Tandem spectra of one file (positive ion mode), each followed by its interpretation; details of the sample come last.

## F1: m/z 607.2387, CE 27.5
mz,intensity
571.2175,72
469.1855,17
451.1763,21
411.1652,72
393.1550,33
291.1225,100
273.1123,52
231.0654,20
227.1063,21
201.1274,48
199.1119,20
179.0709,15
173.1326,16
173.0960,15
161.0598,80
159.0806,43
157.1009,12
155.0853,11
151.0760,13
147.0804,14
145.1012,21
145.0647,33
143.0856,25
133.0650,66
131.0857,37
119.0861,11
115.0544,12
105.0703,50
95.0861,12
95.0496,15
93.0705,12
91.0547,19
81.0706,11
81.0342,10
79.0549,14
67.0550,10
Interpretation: C30H39O13+; most likely C30H38O13 as [M+H]+. No structure assigned.
Peaks: m/z 67.0550 C5H7+; m/z 79.0549 C6H7+; m/z 81.0342 C5H5O+; m/z 81.0706 C6H9+; m/z 91.0547 C7H7+; m/z 93.0705 C7H9+; m/z 95.0496 C6H7O+; m/z 95.0861 C7H11+; m/z 105.0703 C8H9+; m/z 115.0544 C9H7+; m/z 119.0861 C9H11+; m/z 131.0857 C10H11+; m/z 133.0650 C9H9O+; m/z 143.0856 C11H11+; m/z 145.0647 C10H9O+; m/z 145.1012 C11H13+; m/z 147.0804 C10H11O+; m/z 151.0760 C9H11O2+; m/z 155.0853 C12H11+; m/z 157.1009 C12H13+; m/z 159.0806 C11H11O+; m/z 161.0598 C10H9O2+; m/z 173.0960 C12H13O+; m/z 173.1326 C13H17+; m/z 179.0709 C10H11O3+; m/z 199.1119 C14H15O+; m/z 201.1274 C14H17O+; m/z 227.1063 C15H15O2+; m/z 231.0654 C13H11O4+; m/z 273.1123 C16H17O4+; m/z 393.1550 C20H25O8+; m/z 411.1652 C20H27O9+; m/z 469.1855 C26H29O8+; m/z 571.2175 C30H35O11+ loss of 2 H2O

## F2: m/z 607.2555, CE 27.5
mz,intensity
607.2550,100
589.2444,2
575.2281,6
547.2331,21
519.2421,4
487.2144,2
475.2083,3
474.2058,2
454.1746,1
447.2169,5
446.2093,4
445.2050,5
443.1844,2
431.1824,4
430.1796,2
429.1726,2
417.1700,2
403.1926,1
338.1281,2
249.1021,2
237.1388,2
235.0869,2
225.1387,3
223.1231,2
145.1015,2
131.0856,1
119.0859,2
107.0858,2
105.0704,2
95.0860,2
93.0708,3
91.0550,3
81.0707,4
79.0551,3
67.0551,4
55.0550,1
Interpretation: Ion formula probably C35H35N4O6+.
Peaks: m/z 55.0550 C4H7+; m/z 67.0551 C5H7+; m/z 79.0551 C6H7+; m/z 81.0707 C6H9+; m/z 91.0550 C7H7+; m/z 93.0708 C7H9+; m/z 95.0860 C7H11+; m/z 105.0704 C8H9+; m/z 107.0858 C8H11+; m/z 119.0859 C9H11+; m/z 131.0856 C10H11+; m/z 145.1015 C11H13+; m/z 223.1231 C15H15N2+; m/z 225.1387 C15H17N2+; m/z 235.0869 C15H11N2O+; m/z 237.1388 C16H17N2+; m/z 249.1021 C16H13N2O+; m/z 417.1700 C26H25O5+; m/z 429.1726 C28H21N4O+; m/z 446.2093 C26H28N3O4+; m/z 447.2169 C28H31O5+; m/z 589.2444 C35H33N4O5+ loss of H2O; m/z 607.2550 C35H35N4O6+ (precursor)

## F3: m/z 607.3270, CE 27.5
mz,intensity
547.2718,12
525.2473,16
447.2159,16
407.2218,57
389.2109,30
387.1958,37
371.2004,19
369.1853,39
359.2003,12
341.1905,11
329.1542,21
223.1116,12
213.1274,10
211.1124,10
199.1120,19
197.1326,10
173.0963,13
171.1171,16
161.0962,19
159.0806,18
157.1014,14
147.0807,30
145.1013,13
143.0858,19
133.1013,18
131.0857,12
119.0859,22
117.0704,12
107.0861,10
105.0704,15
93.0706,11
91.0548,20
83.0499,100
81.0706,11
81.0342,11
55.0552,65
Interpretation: C36H47O8+; most likely C36H46O8 as [M+H]+. No structure assigned.
Peaks: m/z 55.0552 C4H7+; m/z 81.0342 C5H5O+; m/z 81.0706 C6H9+; m/z 83.0499 C5H7O+; m/z 91.0548 C7H7+; m/z 93.0706 C7H9+; m/z 105.0704 C8H9+; m/z 107.0861 C8H11+; m/z 117.0704 C9H9+; m/z 119.0859 C9H11+; m/z 131.0857 C10H11+; m/z 133.1013 C10H13+; m/z 143.0858 C11H11+; m/z 145.1013 C11H13+; m/z 147.0807 C10H11O+; m/z 157.1014 C12H13+; m/z 159.0806 C11H11O+; m/z 161.0962 C11H13O+; m/z 171.1171 C13H15+; m/z 173.0963 C12H13O+; m/z 197.1326 C15H17+; m/z 199.1120 C14H15O+; m/z 211.1124 C15H15O+; m/z 213.1274 C15H17O+; m/z 223.1116 C16H15O+; m/z 329.1542 C23H21O2+; m/z 341.1905 C25H25O+; m/z 359.2003 C25H27O2+; m/z 369.1853 C26H25O2+; m/z 371.2004 C26H27O2+; m/z 387.1958 C26H27O3+; m/z 389.2109 C26H29O3+; m/z 407.2218 C26H31O4+; m/z 547.2718 C33H39O7+ loss of C3H8O

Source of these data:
Source given for the study: Melia azedarach
Mass spectrometer: Q Exactive
Dataset: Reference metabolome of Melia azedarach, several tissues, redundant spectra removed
